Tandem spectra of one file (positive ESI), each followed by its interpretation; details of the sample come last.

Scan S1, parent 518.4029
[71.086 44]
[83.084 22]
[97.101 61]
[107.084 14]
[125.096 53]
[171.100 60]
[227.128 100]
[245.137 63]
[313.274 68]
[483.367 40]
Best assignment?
Ion formula probably C28H56NO7+. It comes off at 14.4 min.
Annotated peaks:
- m/z 483.367 C28H51O6+ (loss of H2O + NH3)
- m/z 313.274 C19H37O3+
- m/z 227.128 C12H19O4+
- m/z 125.096 C8H13O+
- m/z 97.101 C7H13+
- m/z 71.086 C5H11+

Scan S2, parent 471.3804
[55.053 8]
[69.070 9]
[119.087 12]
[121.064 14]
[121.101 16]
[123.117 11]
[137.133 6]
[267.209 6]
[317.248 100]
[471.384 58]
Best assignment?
Ion formula probably C31H51O3+. (p = 0.89). It comes off at 14.0 min.
Annotated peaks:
- m/z 471.384 C31H51O3+ (precursor)
- m/z 317.248 C21H33O2+ (loss of C10H18O)
- m/z 137.133 C10H17+
- m/z 123.117 C9H15+
- m/z 121.064 C8H9O+
- m/z 69.070 C5H9+

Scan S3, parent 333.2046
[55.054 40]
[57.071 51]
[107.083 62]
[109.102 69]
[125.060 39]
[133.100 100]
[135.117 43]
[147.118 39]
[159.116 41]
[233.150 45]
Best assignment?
C20H29O4+; most likely C20H28O4 as [M+H]+. No structure assigned. It comes off at 14.2 min.

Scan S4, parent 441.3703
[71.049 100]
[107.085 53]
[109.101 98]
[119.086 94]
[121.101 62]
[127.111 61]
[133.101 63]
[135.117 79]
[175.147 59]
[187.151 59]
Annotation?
C30H49O2+; most likely C30H48O2 as [M+H]+. No structure assigned. (p = 0.83). It comes off at 14.1 min.
Annotated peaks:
- m/z 175.147 C13H19+
- m/z 135.117 C10H15+
- m/z 133.101 C10H13+
- m/z 127.111 C8H15O+
- m/z 119.086 C9H11+
- m/z 109.101 C8H13+
- m/z 107.085 C8H11+
- m/z 71.049 C4H7O+

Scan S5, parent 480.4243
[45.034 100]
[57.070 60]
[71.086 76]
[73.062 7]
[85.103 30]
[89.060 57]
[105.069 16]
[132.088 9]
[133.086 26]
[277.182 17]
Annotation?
C26H58NO6+; most likely C26H54O6 as [M+NH4]+. No structure assigned. (p = 0.85). It comes off at 15.0 min.
Annotated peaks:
- m/z 105.069 C8H9+
- m/z 71.086 C5H11+
- m/z 57.070 C4H9+
- m/z 45.034 C2H5O+
Possible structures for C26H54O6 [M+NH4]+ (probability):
- 0.30 2-[2-[2-[2-(2-hexadecoxyethoxy)ethoxy]ethoxy]ethoxy]ethanol, CCCCCCCCCCCCCCCCOCCOCCOCCOCCOCCO
- 0.70 other

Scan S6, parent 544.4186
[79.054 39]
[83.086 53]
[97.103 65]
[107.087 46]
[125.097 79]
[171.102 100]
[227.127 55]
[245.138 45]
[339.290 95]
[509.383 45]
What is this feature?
Ion formula probably C30H58NO7+. (p = 0.83). It comes off at 14.5 min.
Annotated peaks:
- m/z 509.383 C30H53O6+ (loss of H2O + NH3)
- m/z 339.290 C21H39O3+
- m/z 245.138 C12H21O5+
- m/z 227.127 C12H19O4+
- m/z 171.102 C9H15O3+
- m/z 125.097 C8H13O+
- m/z 83.086 C6H11+
- m/z 79.054 C6H7+

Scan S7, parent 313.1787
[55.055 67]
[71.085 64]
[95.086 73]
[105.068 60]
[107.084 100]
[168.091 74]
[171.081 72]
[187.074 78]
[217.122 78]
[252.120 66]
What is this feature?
Ion formula C20H25O3+; adduct and structure open. (p = 0.97). It comes off at 13.3 min.
Annotated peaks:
- m/z 217.122 C14H17O2+ (loss of C6H8O)
- m/z 187.074 C12H11O2+ (loss of C8H14O)
- m/z 171.081 C12H11O+ (loss of C8H14O2)
- m/z 95.086 C7H11+
- m/z 71.085 C5H11+
- m/z 55.055 C4H7+

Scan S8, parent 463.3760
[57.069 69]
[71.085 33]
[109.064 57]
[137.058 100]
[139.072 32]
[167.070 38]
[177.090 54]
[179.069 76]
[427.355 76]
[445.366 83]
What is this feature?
C29H51O4+; most likely C29H50O4 as [M+H]+. No structure assigned. It comes off at 14.5 min.

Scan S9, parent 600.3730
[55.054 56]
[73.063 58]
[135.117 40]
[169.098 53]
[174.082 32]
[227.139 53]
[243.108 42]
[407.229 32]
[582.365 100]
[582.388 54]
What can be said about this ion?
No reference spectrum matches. No formula scored well. Neutral losses: H2O to 582.365. By mass alone: 135.117 C10H15+, 55.054 C4H7+. It comes off at 13.4 min.

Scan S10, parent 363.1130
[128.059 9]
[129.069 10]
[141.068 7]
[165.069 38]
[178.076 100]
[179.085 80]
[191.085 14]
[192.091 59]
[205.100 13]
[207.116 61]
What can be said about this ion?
Ion formula probably C23H20ClO2+. It comes off at 13.4 min.

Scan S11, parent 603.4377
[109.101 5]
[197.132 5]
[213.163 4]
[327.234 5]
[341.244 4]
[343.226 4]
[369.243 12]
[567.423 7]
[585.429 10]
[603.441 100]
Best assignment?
Ion formula probably C40H59O4+. (p = 0.89). It comes off at 14.7 min.
Annotated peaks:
- m/z 603.441 C40H59O4+ (precursor)
- m/z 585.429 C40H57O3+ (loss of H2O)
- m/z 369.243 C24H33O3+
- m/z 343.226 C22H31O3+
- m/z 213.163 C16H21+
- m/z 197.132 C15H17+
- m/z 109.101 C8H13+

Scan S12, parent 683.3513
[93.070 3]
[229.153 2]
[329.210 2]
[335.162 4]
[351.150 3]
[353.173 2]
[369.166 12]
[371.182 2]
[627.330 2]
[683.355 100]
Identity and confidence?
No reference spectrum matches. No formula scored well. By mass alone: 93.070 C7H9+. It comes off at 13.3 min.

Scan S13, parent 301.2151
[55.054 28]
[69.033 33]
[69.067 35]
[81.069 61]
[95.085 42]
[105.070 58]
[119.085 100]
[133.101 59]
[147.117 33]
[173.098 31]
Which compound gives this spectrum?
Ion formula C20H29O2+; adduct and structure open. (p = 0.99). It comes off at 14.4 min.
Annotated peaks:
- m/z 147.117 C11H15+ (loss of C9H14O2)
- m/z 133.101 C10H13+ (loss of C10H16O2)
- m/z 105.070 C8H9+ (loss of C12H20O2)
- m/z 95.085 C7H11+
- m/z 81.069 C6H9+
- m/z 69.033 C4H5O+
- m/z 55.054 C4H7+

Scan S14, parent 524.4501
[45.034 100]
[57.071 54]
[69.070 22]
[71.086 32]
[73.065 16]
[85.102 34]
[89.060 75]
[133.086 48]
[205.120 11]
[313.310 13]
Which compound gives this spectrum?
C28H62NO7+; most likely C28H58O7 as [M+NH4]+. No structure assigned. (p = 0.89). It comes off at 14.9 min.
Annotated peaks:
- m/z 85.102 C6H13+
- m/z 73.065 C4H9O+
- m/z 71.086 C5H11+
- m/z 69.070 C5H9+
- m/z 45.034 C2H5O+
Possible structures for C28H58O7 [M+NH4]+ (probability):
- 0.47 CCCCCCCCCCCCCCCCOCCOCCOCCOCCOCCOCCO
- 0.53 other

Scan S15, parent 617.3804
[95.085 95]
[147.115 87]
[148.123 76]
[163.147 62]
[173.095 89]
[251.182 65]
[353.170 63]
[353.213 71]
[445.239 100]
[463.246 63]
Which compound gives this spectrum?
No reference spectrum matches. No formula scored well. By mass alone: 95.085 C7H11+. It comes off at 13.4 min.

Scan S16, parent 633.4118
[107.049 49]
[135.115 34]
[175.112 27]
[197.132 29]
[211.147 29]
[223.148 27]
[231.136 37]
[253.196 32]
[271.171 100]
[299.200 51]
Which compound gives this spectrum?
Ion formula probably C40H57O6+. It comes off at 14.3 min.

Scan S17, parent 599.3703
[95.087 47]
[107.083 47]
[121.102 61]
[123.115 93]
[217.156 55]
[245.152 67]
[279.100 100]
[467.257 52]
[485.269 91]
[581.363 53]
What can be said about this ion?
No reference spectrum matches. No formula scored well. Neutral losses: H2O to 581.363. It comes off at 13.3 min.

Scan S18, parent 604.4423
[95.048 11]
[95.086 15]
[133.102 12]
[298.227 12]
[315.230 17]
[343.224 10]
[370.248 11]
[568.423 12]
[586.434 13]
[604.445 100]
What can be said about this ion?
Ion formula probably C40H59O4+. The selected precursor is its M+1 isotope peak. It comes off at 14.8 min.

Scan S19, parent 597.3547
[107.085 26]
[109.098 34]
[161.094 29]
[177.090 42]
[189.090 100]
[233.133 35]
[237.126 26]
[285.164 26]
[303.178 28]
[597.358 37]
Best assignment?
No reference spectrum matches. No formula scored well. By mass alone: 107.085 C8H11+. It comes off at 13.5 min.

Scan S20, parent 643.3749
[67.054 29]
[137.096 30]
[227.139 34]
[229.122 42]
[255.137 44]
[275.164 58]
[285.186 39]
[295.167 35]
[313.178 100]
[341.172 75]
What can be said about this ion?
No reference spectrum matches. No formula scored well. By mass alone: 67.054 C5H7+. It comes off at 14.0 min.

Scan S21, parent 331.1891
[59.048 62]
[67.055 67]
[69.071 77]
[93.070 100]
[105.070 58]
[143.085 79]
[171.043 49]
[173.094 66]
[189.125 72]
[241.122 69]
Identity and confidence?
C20H27O4+; most likely C20H26O4 as [M+H]+. No structure assigned. (p = 0.82). It comes off at 14.6 min.
Annotated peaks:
- m/z 241.122 C16H17O2+ (loss of C4H10O2)
- m/z 171.043 C11H7O2+ (loss of C9H20O2)
- m/z 143.085 C11H11+ (loss of C9H16O4)
- m/z 105.070 C8H9+
- m/z 93.070 C7H9+
- m/z 69.071 C5H9+
- m/z 67.055 C5H7+
Possible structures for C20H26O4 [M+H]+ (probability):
- 0.20 Jolkinolide B, CC1=C2C3OC34CCC3C(C)(C)CCCC3(C)C4C3OC23OC1=O
- 0.80 other

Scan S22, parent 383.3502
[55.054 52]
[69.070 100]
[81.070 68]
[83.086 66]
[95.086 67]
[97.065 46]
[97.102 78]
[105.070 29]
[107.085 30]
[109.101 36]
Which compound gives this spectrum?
A weak lead: FA 24:1;O, C24H46O3, [M+H]+. (p = 0.56). It comes off at 14.8 min.
Annotated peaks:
- m/z 109.101 C8H13+
- m/z 107.085 C8H11+
- m/z 105.070 C8H9+
- m/z 97.102 C7H13+
- m/z 97.065 C6H9O+
- m/z 95.086 C7H11+
- m/z 83.086 C6H11+
- m/z 81.070 C6H9+
- m/z 69.070 C5H9+
- m/z 55.054 C4H7+

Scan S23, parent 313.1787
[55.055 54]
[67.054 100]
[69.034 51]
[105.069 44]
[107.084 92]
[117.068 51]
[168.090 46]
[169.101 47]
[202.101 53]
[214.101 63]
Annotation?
Ion formula C20H25O3+; adduct and structure open. It comes off at 14.8 min.

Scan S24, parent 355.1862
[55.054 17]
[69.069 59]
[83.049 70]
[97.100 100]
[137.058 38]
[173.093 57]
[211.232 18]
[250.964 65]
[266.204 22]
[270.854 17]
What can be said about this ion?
C20H28NaO4+; most likely C20H28O4 as [M+Na]+. No structure assigned. This ion alone may not settle the call. (p = 0.75). It comes off at 14.1 min.
Annotated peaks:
- m/z 173.093 C10H14NaO+ (loss of C10H14O3)
- m/z 137.058 C6H10NaO2+
- m/z 83.049 C5H7O+
- m/z 69.069 C5H9+
- m/z 55.054 C4H7+

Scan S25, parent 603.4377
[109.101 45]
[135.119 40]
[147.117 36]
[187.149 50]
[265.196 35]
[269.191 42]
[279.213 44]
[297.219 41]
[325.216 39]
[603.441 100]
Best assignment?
Ion formula probably C40H59O4+. (p = 0.54). It comes off at 14.2 min.
Annotated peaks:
- m/z 603.441 C40H59O4+ (precursor)
- m/z 325.216 C22H29O2+
- m/z 269.191 C19H25O+
- m/z 265.196 C20H25+
- m/z 147.117 C11H15+
- m/z 109.101 C8H13+
Possible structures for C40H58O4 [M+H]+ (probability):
- 0.11 Karpoxanthin, CC(C=CC=C(C)C=CC1=C(C)CC(O)CC1(C)C)=CC=CC=C(C)C=CC=C(C)C=CC1(O)C(C)(C)CC(O)CC1(C)O
- 0.89 other

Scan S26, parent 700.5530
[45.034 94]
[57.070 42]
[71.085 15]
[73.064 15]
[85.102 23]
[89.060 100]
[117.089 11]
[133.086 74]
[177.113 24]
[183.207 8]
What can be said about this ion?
Tentatively CCCCCCCCCCCCCCCCOCCOCCOCCOCCOCCOCCOCCOCCOCCOCCO or a related isomer (C36H74O11, [M+NH4]+). (p = 0.52). It comes off at 14.6 min.
Annotated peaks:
- m/z 177.113 C8H17O4+
- m/z 133.086 C6H13O3+
- m/z 89.060 C4H9O2+
- m/z 85.102 C6H13+
- m/z 73.064 C4H9O+
- m/z 71.085 C5H11+
- m/z 57.070 C4H9+
- m/z 45.034 C2H5O+
Possible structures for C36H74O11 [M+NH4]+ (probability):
- 0.40 CCCCCCCCCCCCCCCCOCCOCCOCCOCCOCCOCCOCCOCCOCCOCCO
- 0.60 other

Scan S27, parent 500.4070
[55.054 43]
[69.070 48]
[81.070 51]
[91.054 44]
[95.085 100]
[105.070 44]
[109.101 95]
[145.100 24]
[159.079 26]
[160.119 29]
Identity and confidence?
Ion formula probably C32H54NO3+. (p = 0.81). It comes off at 14.8 min.
Annotated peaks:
- m/z 109.101 C8H13+
- m/z 105.070 C8H9+
- m/z 95.085 C7H11+
- m/z 91.054 C7H7+
- m/z 81.070 C6H9+
- m/z 69.070 C5H9+
- m/z 55.054 C4H7+

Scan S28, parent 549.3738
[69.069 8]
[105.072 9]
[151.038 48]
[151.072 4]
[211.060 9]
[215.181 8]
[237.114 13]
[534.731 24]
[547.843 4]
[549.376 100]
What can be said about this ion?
Ion formula probably C30H54NaO7+. This ion alone may not settle the call. (p = 0.77). It comes off at 14.6 min.
Annotated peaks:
- m/z 549.376 C30H54NaO7+ (precursor)
- m/z 211.060 C10H11O5+
- m/z 151.038 C8H7O3+
- m/z 69.069 C5H9+

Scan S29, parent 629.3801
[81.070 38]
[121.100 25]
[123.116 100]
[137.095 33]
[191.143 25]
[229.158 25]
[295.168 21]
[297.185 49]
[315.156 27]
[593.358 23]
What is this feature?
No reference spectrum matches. No formula scored well. By mass alone: 123.116 C9H15+, 81.070 C6H9+. It comes off at 13.5 min.

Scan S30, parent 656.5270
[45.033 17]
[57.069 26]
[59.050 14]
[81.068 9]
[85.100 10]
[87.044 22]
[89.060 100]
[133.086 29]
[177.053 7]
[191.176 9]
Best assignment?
Tentatively CCCCCCCCCCCCCCCCOCCOCCOCCOCCOCCOCCOCCOCCOCCO or a related isomer (C34H70O10, [M+NH4]+). Likely class: Organooxygen compounds. (p = 0.51). It comes off at 14.7 min.
Annotated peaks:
- m/z 87.044 C4H7O2+
- m/z 85.100 C6H13+
- m/z 59.050 C3H7O+
- m/z 57.069 C4H9+
- m/z 45.033 C2H5O+
Possible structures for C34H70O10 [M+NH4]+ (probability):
- 0.51 CCCCCCCCCCCCCCCCOCCOCCOCCOCCOCCOCCOCCOCCOCCO
- 0.04 CCCCCCCCOCCOCCOCCOCCOCCOCCOCCOCCOCCOCCCCCCCC
- 0.04 CCCCCCCCCCCCCCCCC(O)COCCOCCOCCOCCOCCOCCOCCOCCO
- 0.41 other

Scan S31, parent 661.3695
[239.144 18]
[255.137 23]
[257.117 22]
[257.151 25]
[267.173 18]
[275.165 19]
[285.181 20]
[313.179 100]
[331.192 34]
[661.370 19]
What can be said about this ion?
Ion formula probably C40H53O8+. (p = 0.81). It comes off at 14.0 min.
Annotated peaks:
- m/z 661.370 C40H53O8+ (precursor)
- m/z 331.192 C20H27O4+
- m/z 313.179 C20H25O3+
- m/z 275.165 C17H23O3+
- m/z 267.173 C19H23O+
- m/z 257.117 C16H17O3+

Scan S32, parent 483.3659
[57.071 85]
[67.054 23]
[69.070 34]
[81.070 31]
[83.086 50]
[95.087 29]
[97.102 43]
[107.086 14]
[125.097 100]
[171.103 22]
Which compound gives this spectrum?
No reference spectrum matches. Formula candidates: C28H51O6+ (score 0.84, explains 83%). Top candidate: [M+H]+ of C28H50O6. If C28H51O6+: fragments: 125.097 C8H13O+, 107.086 C8H11+, 97.102 C7H13+, 83.086 C6H11+, 81.070 C6H9+, 69.070 C5H9+, 67.054 C5H7+, 57.071 C4H9+. It comes off at 14.4 min.

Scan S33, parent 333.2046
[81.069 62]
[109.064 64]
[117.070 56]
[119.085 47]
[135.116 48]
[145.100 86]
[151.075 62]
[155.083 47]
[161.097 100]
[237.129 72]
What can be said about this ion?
C20H29O4+; most likely C20H28O4 as [M+H]+. No structure assigned. It comes off at 14.6 min.

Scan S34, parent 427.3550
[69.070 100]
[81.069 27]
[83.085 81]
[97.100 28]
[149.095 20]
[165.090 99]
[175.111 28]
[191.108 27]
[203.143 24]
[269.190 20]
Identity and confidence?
C29H47O2+; most likely C29H46O2 as [M+H]+. No structure assigned. (p = 0.73). It comes off at 14.4 min.
Annotated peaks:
- m/z 269.190 C19H25O+ (loss of C10H22O)
- m/z 203.143 C14H19O+
- m/z 175.111 C12H15O+
- m/z 149.095 C10H13O+
- m/z 97.100 C7H13+
- m/z 83.085 C6H11+
- m/z 81.069 C6H9+
- m/z 69.070 C5H9+
Possible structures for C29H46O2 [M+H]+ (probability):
- 0.13 CC(C)=CCCC(C)=CCCC(C)CCCC1(C)CCc2c(C)c(O)c(C)c(C)c2O1
- 0.06 C=C(C)C(CC)CCC(C)C1CCC2C3C(=O)C=C4CC(O)CCC4(C)C3CCC12C
- 0.05 C=C(CCC(C)C1CCC2C3C(=O)C=C4CC(O)CCC4(C)C3CCC12C)C(C)CC
- 0.04 CC(=O)OC1=CCC2(C)C(=C1)CCC1C2CCC2(C)C(C(C)CCCC(C)C)CCC12
- 0.72 other

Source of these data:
Source: Sandwithia guyanensis
Instrument: 6520 Quadrupole Time-of-Flight LC/MS
Preparation in this study: Bark extract fractionated chromatographically; fractions analysed by LC-MS/MS in positive mode on an Agilent 6520 QTOF.
Material: bark
Fraction: F6
Dataset: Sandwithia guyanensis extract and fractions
Tags: Sandwithia, Euphorbiaceae
Repository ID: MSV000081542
